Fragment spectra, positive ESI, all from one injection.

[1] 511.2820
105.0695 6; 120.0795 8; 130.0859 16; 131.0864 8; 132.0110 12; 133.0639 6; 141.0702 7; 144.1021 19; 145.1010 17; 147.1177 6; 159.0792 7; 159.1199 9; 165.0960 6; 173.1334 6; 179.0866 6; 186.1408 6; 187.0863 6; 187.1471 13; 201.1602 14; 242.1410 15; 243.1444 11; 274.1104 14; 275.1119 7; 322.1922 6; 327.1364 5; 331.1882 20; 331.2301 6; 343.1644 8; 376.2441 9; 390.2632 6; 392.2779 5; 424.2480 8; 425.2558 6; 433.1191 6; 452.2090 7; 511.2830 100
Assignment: C26H43N2O6S+; most likely C26H42N2O6S as [M+H]+. No structure assigned. A better scan would help confirm this. RT 344 s.
Chance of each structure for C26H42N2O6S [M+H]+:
- Leukotriene d4 methyl ester, CCCCCC=CCC=CC=CC=CC(SCC(N)C(=O)NCC(=O)O)C(O)CCCC(=O)OC, p=25%
- other, p=75%
Peak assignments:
- m/z 105.0695 C8H9+
- m/z 120.0795 C8H10N+
- m/z 130.0859 C6H12NO2+
- m/z 131.0864 C10H11+
- m/z 132.0110 C4H6NO2S+
- m/z 133.0639 C9H9O+
- m/z 141.0702 C11H9+
- m/z 144.1021 C7H14NO2+
- m/z 145.1010 C11H13+
- m/z 147.1177 C11H15+
- m/z 159.0792 C11H11O+
- m/z 159.1199 C9H19S+
- m/z 173.1334 C13H17+
- m/z 186.1408 C14H18+•
- m/z 187.0863 C11H11N2O+
- m/z 187.1471 C14H19+
- m/z 201.1602 C10H21N2O2+
- m/z 242.1410 C15H18N2O+•
- m/z 274.1104 C12H20NO4S+
- m/z 327.1364 C15H23N2O4S+
- m/z 331.2301 C18H35O3S+
- m/z 376.2441 C23H36O2S+•
- m/z 390.2632 C23H36NO4+
- m/z 392.2779 C23H38NO4+
- m/z 452.2090 C23H34NO6S+
- m/z 511.2830 C26H43N2O6S+ precursor

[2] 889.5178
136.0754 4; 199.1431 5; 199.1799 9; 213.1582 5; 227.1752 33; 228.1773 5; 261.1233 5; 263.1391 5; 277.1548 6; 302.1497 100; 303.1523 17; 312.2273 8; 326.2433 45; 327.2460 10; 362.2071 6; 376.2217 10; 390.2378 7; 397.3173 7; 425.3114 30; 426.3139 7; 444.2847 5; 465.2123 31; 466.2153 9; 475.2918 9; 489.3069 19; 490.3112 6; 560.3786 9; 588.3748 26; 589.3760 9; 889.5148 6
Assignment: [M+H]+ of C47H68N8O9; a weak lead is CC(C)CC(N)C(=O)NC(CC(C)C)C(=O)NC(C(=O)NC(C(=O)NC(Cc1ccc(O)cc1)C(=O)N1CCCC1C(=O)NC(Cc1c[nH]c2ccccc12)C(=O)O)C(C)C)C(C)C or something close to it. RT 348 s.
Chance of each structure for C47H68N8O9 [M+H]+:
- CC(C)CC(N)C(=O)NC(CC(C)C)C(=O)NC(C(=O)NC(C(=O)NC(Cc1ccc(O)cc1)C(=O)N1CCCC1C(=O)NC(Cc1c[nH]c2ccccc12)C(=O)O)C(C)C)C(C)C, p=67%
- other, p=33%
Peak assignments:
- m/z 136.0754 C8H10NO+
- m/z 199.1431 C10H19N2O2+
- m/z 199.1799 C11H23N2O+
- m/z 227.1752 C12H23N2O2+
- m/z 261.1233 C14H17N2O3+
- m/z 263.1391 C14H19N2O3+
- m/z 277.1548 C15H21N2O3+
- m/z 302.1497 C16H20N3O3+
- m/z 312.2273 C16H30N3O3+
- m/z 326.2433 C17H32N3O3+
- m/z 397.3173 C21H41N4O3+
- m/z 889.5148 C47H69N8O9+ precursor

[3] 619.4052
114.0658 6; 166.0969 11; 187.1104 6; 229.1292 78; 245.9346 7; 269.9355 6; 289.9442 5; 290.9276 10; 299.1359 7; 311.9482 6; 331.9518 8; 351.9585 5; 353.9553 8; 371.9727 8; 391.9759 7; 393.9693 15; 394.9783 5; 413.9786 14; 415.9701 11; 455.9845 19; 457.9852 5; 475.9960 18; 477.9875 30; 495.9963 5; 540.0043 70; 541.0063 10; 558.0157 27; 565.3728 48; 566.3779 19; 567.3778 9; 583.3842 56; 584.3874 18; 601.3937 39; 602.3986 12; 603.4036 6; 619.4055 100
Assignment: Losses from the precursor: H2O to 601.3937, 2 H2O to 583.3842, 3 H2O to 565.3728. No formula scored well. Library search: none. RT 350 s.

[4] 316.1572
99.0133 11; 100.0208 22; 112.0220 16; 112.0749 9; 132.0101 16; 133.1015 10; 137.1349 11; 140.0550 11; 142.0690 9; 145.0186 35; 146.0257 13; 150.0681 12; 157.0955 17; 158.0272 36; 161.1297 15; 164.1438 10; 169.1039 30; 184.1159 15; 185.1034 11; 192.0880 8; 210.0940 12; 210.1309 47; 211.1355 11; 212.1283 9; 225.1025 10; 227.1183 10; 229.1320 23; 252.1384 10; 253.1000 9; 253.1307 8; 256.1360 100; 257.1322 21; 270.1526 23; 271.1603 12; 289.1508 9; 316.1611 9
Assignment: Tentative composition C15H26NO4S+. RT 360 s.
Peak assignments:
- m/z 100.0208 C4H6NS+
- m/z 112.0220 C5H6NS+
- m/z 112.0749 C6H10NO+
- m/z 132.0101 C4H6NO2S+
- m/z 133.1015 C10H13+
- m/z 142.0690 C7H12NS+
- m/z 146.0257 C5H8NO2S+
- m/z 150.0681 C9H10O2+•
- m/z 158.0272 C6H8NO2S+
- m/z 164.1438 C11H18N+
- m/z 169.1039 C10H17S+
- m/z 184.1159 C10H18NS+
- m/z 210.0940 C11H16NOS+
- m/z 210.1309 C12H20NS+
- m/z 212.1283 C11H18NO3+
- m/z 256.1360 C13H22NO2S+
- m/z 270.1526 C14H24NO2S+

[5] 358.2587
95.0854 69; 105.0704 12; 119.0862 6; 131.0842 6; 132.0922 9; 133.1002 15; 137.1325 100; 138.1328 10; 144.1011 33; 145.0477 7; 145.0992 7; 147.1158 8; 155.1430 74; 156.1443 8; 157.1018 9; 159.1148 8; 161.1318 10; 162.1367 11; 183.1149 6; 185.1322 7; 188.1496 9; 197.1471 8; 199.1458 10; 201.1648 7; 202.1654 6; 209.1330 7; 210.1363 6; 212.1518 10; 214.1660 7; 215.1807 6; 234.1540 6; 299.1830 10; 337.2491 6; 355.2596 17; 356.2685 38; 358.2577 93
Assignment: Tentative composition C19H36NO5+. A better scan would help confirm this. RT 361 s.
Peak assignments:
- m/z 95.0854 C7H11+
- m/z 105.0704 C8H9+
- m/z 119.0862 C9H11+
- m/z 131.0842 C10H11+
- m/z 133.1002 C10H13+
- m/z 137.1325 C10H17+
- m/z 144.1011 C7H14NO2+
- m/z 147.1158 C11H15+
- m/z 155.1430 C10H19O+
- m/z 157.1018 C12H13+
- m/z 161.1318 C12H17+
- m/z 185.1322 C14H17+
- m/z 299.1830 C16H27O5+
- m/z 358.2577 C19H36NO5+ precursor

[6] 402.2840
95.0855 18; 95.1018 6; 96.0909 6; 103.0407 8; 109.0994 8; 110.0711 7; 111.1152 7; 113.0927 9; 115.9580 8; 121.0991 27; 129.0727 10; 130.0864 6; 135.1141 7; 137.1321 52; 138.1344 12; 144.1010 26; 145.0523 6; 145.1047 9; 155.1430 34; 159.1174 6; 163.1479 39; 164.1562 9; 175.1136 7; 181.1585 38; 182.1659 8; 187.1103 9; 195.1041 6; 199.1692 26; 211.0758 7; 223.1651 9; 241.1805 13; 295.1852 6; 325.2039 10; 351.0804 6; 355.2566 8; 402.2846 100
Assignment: C21H40NO6+; most likely C21H39NO6 as [M+H]+. No structure assigned. A better scan would help confirm this. RT 361 s.
Peak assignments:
- m/z 95.0855 C7H11+
- m/z 103.0407 C7H5N+•
- m/z 130.0864 C6H12NO2+
- m/z 137.1321 C10H17+
- m/z 144.1010 C7H14NO2+
- m/z 145.0523 C9H7NO+•
- m/z 155.1430 C10H19O+
- m/z 159.1174 C12H15+
- m/z 163.1479 C12H19+
- m/z 181.1585 C12H21O+
- m/z 187.1103 C13H15O+
- m/z 195.1041 C14H13N+•
- m/z 199.1692 C12H23O2+
- m/z 241.1805 C14H25O3+
- m/z 402.2846 C21H40NO6+ precursor

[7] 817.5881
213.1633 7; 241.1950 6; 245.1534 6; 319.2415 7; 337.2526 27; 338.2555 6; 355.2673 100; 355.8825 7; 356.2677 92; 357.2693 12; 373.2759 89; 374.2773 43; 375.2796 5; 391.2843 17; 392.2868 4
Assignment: The ion is C48H81O10+. RT 362 s.

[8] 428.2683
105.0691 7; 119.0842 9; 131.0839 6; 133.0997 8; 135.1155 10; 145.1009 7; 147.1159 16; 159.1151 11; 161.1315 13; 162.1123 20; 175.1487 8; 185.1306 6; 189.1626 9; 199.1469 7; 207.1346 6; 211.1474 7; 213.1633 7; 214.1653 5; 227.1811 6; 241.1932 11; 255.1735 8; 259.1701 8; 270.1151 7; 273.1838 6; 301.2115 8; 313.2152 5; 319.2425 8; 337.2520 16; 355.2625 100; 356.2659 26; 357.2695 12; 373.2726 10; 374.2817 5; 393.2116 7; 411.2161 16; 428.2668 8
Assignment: Small ions: 145.1009 C11H13+. No formula scored well. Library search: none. RT 366 s.

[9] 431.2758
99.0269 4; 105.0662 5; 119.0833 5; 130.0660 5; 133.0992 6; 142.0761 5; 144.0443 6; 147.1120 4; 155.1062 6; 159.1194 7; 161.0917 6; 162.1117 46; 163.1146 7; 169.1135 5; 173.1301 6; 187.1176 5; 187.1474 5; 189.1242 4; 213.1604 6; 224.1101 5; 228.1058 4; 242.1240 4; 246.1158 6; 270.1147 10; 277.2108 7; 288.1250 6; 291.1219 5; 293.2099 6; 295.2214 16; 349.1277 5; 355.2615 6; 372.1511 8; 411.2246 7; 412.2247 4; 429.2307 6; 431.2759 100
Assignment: Small ions: 147.1120 C6H15N2O2+, 130.0660 C9H8N+. No formula scored well. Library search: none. RT 366 s.

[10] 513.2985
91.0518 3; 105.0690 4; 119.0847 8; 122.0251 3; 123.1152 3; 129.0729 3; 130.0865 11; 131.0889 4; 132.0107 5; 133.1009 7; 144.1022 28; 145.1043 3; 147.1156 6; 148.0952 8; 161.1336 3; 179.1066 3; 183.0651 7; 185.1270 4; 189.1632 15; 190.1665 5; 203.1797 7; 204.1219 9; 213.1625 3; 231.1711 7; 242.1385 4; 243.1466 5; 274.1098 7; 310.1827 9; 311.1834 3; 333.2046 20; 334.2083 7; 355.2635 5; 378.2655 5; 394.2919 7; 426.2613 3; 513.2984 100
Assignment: Tentative composition C26H45N2O6S+. RT 368 s.
Chance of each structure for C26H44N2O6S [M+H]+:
- CCCCCCCC=CC=CC=CC(CC(=O)OC(CC(=O)[O-])C[N+](C)(C)C)SCC(N)C(=O)O (in silico), p=15%
- other, p=85%
Peak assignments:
- m/z 105.0690 C8H9+
- m/z 119.0847 C9H11+
- m/z 129.0729 C7H13S+
- m/z 130.0865 C6H12NO2+
- m/z 132.0107 C4H6NO2S+
- m/z 133.1009 C10H13+
- m/z 144.1022 C7H14NO2+
- m/z 147.1156 C11H15+
- m/z 179.1066 C11H15O2+
- m/z 183.0651 C9H11O4+
- m/z 185.1270 C9H17N2O2+
- m/z 189.1632 C14H21+
- m/z 203.1797 C15H23+
- m/z 204.1219 C9H18NO4+
- m/z 213.1625 C16H21+
- m/z 231.1711 C11H23N2O3+
- m/z 242.1385 C12H20NO4+
- m/z 274.1098 C12H20NO4S+
- m/z 310.1827 C17H28NO2S+
- m/z 333.2046 C20H29O4+
- m/z 394.2919 C23H40NO4+
- m/z 426.2613 C26H36NO4+
- m/z 513.2984 C26H45N2O6S+ precursor

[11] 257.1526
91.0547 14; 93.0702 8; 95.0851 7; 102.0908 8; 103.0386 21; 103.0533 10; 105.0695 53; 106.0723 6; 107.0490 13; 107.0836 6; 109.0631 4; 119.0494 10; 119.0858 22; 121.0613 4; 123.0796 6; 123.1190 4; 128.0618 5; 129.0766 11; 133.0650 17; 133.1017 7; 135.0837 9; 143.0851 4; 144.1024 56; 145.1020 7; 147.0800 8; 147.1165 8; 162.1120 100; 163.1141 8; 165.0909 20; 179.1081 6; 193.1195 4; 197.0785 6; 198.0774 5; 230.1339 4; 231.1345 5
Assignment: Small ions: 147.1165 C11H15+, 145.1020 C11H13+, 133.1017 C10H13+, 119.0858 C9H11+, 105.0695 C8H9+, 95.0851 C7H11+, 93.0702 C7H9+, 91.0547 C7H7+. No formula scored well. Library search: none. RT 370 s.

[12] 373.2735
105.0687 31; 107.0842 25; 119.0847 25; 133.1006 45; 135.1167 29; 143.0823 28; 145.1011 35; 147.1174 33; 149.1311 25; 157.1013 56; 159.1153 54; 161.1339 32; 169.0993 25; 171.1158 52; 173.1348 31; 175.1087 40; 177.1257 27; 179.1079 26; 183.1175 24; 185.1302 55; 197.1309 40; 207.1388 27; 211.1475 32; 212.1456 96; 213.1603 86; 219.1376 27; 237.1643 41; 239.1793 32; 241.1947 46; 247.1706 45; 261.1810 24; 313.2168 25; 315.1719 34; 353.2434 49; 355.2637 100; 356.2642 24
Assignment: Likely cholic acid, CC(CCC(=O)O)C1CCC2C3C(O)CC4CC(O)CCC4(C)C3CC(O)C12C or a close isomer (C24H40O5, [M+H-2H2O]+). RT 372 s.
Chance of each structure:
- Apocholic acid, CC(CCC(=O)O)C1CCC2=C3CCC4CC(O)CCC4(C)C3CC(O)C21C as [M+H-H2O]+, p=5%
- cholic acid, CC(CCC(=O)O)C1CCC2C3C(O)CC4CC(O)CCC4(C)C3CC(O)C12C as [M+H-2H2O]+, p=5%
- other, p=90%
Peak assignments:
- m/z 105.0687 C8H9+
- m/z 107.0842 C8H11+
- m/z 119.0847 C9H11+
- m/z 133.1006 C10H13+
- m/z 135.1167 C10H15+
- m/z 145.1011 C11H13+
- m/z 147.1174 C11H15+
- m/z 149.1311 C11H17+
- m/z 157.1013 C12H13+
- m/z 171.1158 C13H15+
- m/z 183.1175 C14H15+
- m/z 197.1309 C15H17+
- m/z 207.1388 C13H19O2+
- m/z 211.1475 C16H19+
- m/z 219.1376 C14H19O2+
- m/z 239.1793 C18H23+
- m/z 241.1947 C18H25+
- m/z 247.1706 C16H23O2+
- m/z 313.2168 C21H29O2+
- m/z 355.2637 C24H35O2+

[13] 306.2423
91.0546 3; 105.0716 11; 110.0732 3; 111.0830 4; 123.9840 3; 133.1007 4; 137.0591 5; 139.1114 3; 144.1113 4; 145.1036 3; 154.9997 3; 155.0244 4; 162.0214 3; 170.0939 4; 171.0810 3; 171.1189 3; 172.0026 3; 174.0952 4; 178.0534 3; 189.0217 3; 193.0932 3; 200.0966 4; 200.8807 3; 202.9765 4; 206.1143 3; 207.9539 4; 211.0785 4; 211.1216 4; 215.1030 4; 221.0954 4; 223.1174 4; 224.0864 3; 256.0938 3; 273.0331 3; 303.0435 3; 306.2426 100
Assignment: Tentative composition C19H32NO2+. RT 372 s.

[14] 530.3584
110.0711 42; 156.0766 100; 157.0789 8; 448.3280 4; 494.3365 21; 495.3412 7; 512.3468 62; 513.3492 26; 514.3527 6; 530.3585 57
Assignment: Likely His-DCA, CC(CCC(=O)NC(Cc1cnc[nH]1)C(=O)O)C1CCC2C3CCC4CC(O)CCC4(C)C3CC(O)C12C or a close isomer (C30H47N3O5, [M+H]+). RT 373 s.
Peak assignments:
- m/z 110.0711 C5H8N3+
- m/z 156.0766 C6H10N3O2+
- m/z 494.3365 C30H44N3O3+
- m/z 512.3468 C30H46N3O4+
- m/z 530.3585 C30H48N3O5+ precursor

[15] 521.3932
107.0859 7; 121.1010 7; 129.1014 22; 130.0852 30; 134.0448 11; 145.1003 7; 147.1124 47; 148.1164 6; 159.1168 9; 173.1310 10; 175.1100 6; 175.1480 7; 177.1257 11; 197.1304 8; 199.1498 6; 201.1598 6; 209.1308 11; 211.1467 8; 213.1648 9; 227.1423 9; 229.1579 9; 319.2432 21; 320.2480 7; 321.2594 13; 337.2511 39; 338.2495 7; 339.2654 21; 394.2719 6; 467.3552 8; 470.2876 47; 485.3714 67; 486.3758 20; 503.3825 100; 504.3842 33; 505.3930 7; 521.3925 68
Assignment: Likely Lys-CDCA, CC(CCC(=O)NC(CCCCN)C(=O)O)C1CCC2C3C(O)CC4CC(O)CCC4(C)C3CCC12C or a close isomer (C30H52N2O5, [M+H]+). Likely class: Steroids and steroid derivatives. RT 375 s.
Peak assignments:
- m/z 107.0859 C8H11+
- m/z 121.1010 C9H13+
- m/z 129.1014 C6H13N2O+
- m/z 130.0852 C6H12NO2+
- m/z 134.0448 C4H8NO4+
- m/z 145.1003 C11H13+
- m/z 147.1124 C6H15N2O2+
- m/z 159.1168 C12H15+
- m/z 173.1310 C13H17+
- m/z 175.1480 C13H19+
- m/z 201.1598 C10H21N2O2+
- m/z 209.1308 C16H17+
- m/z 211.1467 C16H19+
- m/z 213.1648 C16H21+
- m/z 227.1423 C16H19O+
- m/z 229.1579 C16H21O+
- m/z 339.2654 C19H35N2O3+
- m/z 485.3714 C30H49N2O3+
- m/z 503.3825 C30H51N2O4+
- m/z 521.3925 C30H53N2O5+ precursor

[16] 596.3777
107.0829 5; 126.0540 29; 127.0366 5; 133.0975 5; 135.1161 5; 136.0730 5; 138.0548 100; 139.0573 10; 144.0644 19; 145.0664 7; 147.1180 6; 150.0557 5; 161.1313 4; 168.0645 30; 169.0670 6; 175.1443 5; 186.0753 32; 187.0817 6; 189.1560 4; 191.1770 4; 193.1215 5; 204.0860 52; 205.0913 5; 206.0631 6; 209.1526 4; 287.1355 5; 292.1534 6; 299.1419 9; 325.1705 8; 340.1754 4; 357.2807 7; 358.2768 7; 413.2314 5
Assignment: [M+H]+ of C32H53NO9; a weak lead is CC(=O)NC1C(OC2CC3C4CCC(C(C)CCC(=O)O)C4(C)CCC3C3(C)CCC(O)CC23)OC(CO)C(O)C1O or something close to it. Likely class: Steroids and steroid derivatives. RT 376 s.
Chance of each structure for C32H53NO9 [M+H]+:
- CC(=O)NC1C(OC2CC3C4CCC(C(C)CCC(=O)O)C4(C)CCC3C3(C)CCC(O)CC23)OC(CO)C(O)C1O, p=11%
- CC(=O)NC1C(OC2CCC3(C)C(C2)CC(O)C2C3CCC3(C)C(C(C)CCC(=O)O)CCC23)OC(CO)C(O)C1O, p=8%
- CC(=O)NC1C(OC2CC3CC(O)CCC3(C)C3CCC4(C)C(C(C)CCC(=O)O)CCC4C23)OC(CO)C(O)C1O, p=5%
- CC(=O)NC1C(OC2CCC3(C)C(CCC4C3CC(O)C3(C)C(C(C)CCC(=O)O)CCC43)C2)OC(CO)C(O)C1O, p=5%
- CC(=O)NC1C(OC2CCC3(C)C(C2)C(O)CC2C4CCC(C(C)CCC(=O)O)C4(C)CCC23)OC(CO)C(O)C1O, p=4%
- other, p=67%
Peak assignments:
- m/z 126.0540 C6H8NO2+
- m/z 135.1161 C10H15+
- m/z 138.0548 C7H8NO2+
- m/z 144.0644 C6H10NO3+
- m/z 150.0557 C8H8NO2+
- m/z 161.1313 C12H17+
- m/z 168.0645 C8H10NO3+
- m/z 186.0753 C8H12NO4+
- m/z 193.1215 C12H17O2+
- m/z 204.0860 C8H14NO5+
- m/z 209.1526 C13H21O2+
- m/z 292.1534 C16H22NO4+
- m/z 299.1419 C22H19O+
- m/z 340.1754 C17H26NO6+
- m/z 357.2807 C24H37O2+

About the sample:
Organisms in the study include: Homo sapiens, Rattus norvegicus
Mass spectrometer: maXis
Preparation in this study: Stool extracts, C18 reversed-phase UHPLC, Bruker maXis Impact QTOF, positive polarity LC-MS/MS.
Material: stool
Method: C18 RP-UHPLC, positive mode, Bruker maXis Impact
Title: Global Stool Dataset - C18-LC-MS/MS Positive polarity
Keywords: Stool
